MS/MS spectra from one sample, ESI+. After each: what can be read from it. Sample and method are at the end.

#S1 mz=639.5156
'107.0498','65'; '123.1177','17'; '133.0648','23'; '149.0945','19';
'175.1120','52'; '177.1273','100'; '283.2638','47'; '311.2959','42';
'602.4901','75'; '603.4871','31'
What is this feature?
Precursor loses 2 H2O to 603.4871. By mass alone: 107.0498 C7H7O+. Retention 19.0 min.

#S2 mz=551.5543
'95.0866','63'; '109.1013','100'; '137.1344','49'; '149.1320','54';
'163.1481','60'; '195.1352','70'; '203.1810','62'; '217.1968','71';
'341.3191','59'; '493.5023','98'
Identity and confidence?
By mass alone: 109.1013 C8H13+. Retention 19.9 min.

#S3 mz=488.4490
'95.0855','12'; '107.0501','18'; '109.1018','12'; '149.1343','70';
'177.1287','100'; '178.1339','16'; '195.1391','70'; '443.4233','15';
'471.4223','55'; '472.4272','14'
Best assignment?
Best ion formula, uncertain: C32H58NO2+. This scan alone may not settle the call. Retention 19.9 min.

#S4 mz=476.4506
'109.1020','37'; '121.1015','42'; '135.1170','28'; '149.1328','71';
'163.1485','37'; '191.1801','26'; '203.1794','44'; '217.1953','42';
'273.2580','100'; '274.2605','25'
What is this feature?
Formula candidates: C31H58NO2+ (82% of fragment height). Under C31H58NO2+: main product ions: 273.2580 C20H33+, 217.1953 C16H25+, 191.1801 C14H23+, 109.1020 C8H13+. Retention 19.1 min.

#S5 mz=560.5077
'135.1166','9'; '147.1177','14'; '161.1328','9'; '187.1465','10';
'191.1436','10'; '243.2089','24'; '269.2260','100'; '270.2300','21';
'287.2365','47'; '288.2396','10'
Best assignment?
Best ion formula, uncertain: C36H66NO3+. Confidence 0.85. Retention 19.0 min.
Peaks:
161.1328 C12H17+
191.1436 C13H19O+
269.2260 C20H29+
287.2365 C20H31O+

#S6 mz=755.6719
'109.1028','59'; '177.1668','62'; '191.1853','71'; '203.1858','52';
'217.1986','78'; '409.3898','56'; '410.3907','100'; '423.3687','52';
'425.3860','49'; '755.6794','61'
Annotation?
No annotation. Retention 20.0 min.

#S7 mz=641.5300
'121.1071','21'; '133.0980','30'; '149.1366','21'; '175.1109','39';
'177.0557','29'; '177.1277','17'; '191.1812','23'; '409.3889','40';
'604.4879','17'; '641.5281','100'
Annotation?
Best ion formula, uncertain: C43H70NaO2+. This ion alone may not settle the call. Retention 19.8 min.

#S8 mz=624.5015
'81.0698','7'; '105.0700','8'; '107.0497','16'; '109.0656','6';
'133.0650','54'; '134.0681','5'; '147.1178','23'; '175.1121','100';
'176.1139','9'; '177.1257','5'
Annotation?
Best ion formula, uncertain: C40H66NO4+. Confidence 0.61. Retention 19.5 min.
Peaks:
81.0698 C6H9+
105.0700 C8H9+
107.0497 C7H7O+
109.0656 C7H9O+
133.0650 C9H9O+
175.1121 C12H15O+

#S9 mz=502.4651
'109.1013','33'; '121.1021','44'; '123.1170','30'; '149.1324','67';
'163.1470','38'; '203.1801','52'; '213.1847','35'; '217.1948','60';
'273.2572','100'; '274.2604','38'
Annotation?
Best ion formula, uncertain: C33H60NO2+. Confidence 0.77. Retention 19.4 min.
Peaks:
109.1013 C8H13+
213.1847 C13H25O2+
217.1948 C16H25+
273.2572 C20H33+

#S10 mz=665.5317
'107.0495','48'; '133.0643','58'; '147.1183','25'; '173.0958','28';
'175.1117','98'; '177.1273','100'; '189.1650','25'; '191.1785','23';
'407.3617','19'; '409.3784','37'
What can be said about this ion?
By mass alone: 107.0495 C7H7O+. Retention 19.7 min.

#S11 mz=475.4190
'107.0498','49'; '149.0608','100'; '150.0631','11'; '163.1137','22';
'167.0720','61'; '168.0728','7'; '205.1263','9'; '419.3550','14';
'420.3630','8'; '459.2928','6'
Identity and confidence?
Ion formula C31H55O3+; adduct and structure open. This scan alone may not settle the call. Retention 20.0 min.

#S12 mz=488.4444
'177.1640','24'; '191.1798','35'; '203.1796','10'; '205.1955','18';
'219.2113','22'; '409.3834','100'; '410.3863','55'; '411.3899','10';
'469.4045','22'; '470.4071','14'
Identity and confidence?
No confident match or formula. Retention 19.1 min.

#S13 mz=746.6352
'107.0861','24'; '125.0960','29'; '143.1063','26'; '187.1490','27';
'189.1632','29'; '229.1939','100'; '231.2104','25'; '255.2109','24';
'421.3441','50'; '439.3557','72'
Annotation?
Best ion formula, uncertain: C46H84NO6+. Confidence 0.65. Retention 19.8 min.
Peaks:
107.0861 C8H11+
125.0960 C8H13O+
143.1063 C8H15O2+
187.1490 C14H19+
189.1632 C14H21+
229.1939 C17H25+
231.2104 C17H27+
255.2109 C19H27+

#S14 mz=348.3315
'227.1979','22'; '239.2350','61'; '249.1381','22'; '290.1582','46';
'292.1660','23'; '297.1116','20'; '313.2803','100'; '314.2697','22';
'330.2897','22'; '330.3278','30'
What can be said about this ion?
Unknown. Retention 19.5 min.

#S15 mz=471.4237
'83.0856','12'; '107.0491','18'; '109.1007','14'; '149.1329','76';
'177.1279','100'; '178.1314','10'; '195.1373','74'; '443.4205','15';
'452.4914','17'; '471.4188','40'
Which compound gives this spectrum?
Formula candidates: C32H55O2+ (63% of fragment height). Under C32H55O2+: fragment formulas: 195.1373 C12H19O2+, 177.1279 C12H17O+, 109.1007 C8H13+, 107.0491 C7H7O+, 83.0856 C6H11+. Retention 19.8 min.

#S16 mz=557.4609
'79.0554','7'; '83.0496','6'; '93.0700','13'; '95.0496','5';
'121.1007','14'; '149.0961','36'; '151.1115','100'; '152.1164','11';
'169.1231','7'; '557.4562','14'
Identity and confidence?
Best ion formula, uncertain: C36H61O4+. This scan alone may not settle the call. Confidence 0.88. Retention 19.4 min.
Peaks:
83.0496 C5H7O+
93.0700 C7H9+
95.0496 C6H7O+
149.0961 C10H13O+
151.1115 C10H15O+
169.1231 C10H17O2+
557.4562 C36H61O4+ (precursor)

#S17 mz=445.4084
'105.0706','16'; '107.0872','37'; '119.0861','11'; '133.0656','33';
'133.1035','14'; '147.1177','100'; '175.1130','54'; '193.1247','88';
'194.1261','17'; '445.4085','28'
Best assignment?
By mass alone: 119.0861 C9H11+, 105.0706 C8H9+. Retention 20.0 min.

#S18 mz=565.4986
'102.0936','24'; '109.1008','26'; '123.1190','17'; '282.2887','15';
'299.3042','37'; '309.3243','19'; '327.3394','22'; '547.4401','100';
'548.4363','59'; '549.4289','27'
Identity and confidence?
By mass alone: 109.1008 C8H13+. Retention 19.0 min.

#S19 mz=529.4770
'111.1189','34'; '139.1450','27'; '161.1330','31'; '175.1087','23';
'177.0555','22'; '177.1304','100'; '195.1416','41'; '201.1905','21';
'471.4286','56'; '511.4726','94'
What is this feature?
By mass alone: 161.1330 C12H17+. Retention 19.9 min.

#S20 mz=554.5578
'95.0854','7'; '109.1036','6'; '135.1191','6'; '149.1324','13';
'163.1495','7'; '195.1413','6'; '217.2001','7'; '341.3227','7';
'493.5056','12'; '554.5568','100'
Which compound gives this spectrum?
By mass alone: 95.0854 C7H11+. Retention 20.0 min.

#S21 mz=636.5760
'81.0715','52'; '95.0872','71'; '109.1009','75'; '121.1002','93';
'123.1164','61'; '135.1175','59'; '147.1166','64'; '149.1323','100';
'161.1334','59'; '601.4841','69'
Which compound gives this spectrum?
C43H74NO2+; most likely C43H70O2 as [M+NH4]+. No structure assigned. This scan alone may not settle the call. Confidence 0.91. Retention 19.8 min.
Peaks:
109.1009 C8H13+
161.1334 C12H17+

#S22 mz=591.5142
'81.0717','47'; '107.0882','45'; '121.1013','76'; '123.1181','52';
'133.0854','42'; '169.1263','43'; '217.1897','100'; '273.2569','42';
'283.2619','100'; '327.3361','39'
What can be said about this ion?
Best ion formula, uncertain: C36H67N2O4+. Retention 19.4 min.

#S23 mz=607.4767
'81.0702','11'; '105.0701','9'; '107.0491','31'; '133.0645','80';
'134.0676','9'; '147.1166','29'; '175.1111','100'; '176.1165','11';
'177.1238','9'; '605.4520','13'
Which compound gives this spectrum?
By mass alone: 107.0491 C7H7O+, 105.0701 C8H9+, 81.0702 C6H9+. Retention 19.8 min.

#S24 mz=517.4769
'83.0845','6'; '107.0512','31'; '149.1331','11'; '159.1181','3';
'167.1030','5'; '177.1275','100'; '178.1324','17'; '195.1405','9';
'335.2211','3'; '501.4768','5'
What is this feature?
Best ion formula, uncertain: C33H61N2O2+. This ion alone may not settle the call. Confidence 0.63. Retention 19.1 min.
Peaks:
83.0845 C6H11+
177.1275 C12H17O+

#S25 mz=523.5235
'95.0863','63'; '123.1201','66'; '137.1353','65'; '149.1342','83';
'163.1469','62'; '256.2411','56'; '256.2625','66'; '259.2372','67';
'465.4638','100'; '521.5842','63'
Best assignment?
Ion formula C33H67N2O2+; adduct and structure open. This ion alone may not settle the call. Retention 19.4 min.

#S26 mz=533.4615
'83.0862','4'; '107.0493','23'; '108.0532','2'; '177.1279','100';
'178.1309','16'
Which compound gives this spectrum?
Best ion formula, uncertain: C34H61O4+. This scan alone may not settle the call. Confidence 0.68. Retention 19.4 min.
Peaks:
107.0493 C7H7O+
177.1279 C12H17O+

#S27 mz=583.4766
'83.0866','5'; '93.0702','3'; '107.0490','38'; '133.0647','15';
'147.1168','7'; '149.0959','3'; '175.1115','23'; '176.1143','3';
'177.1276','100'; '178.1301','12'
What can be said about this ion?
Formula candidates: C38H63O4+ (77% of fragment height). Under C38H63O4+: peaks explained: 177.1276 C12H17O+, 175.1115 C12H15O+, 133.0647 C9H9O+, 107.0490 C7H7O+. Retention 19.9 min.

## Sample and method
Species: Euphorbia hyssopifolia
MS platform: Maxis II q-TOF
Preparation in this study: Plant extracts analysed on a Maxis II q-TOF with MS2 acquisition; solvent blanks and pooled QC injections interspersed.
This injection: material: stem
Study: Various plant parts
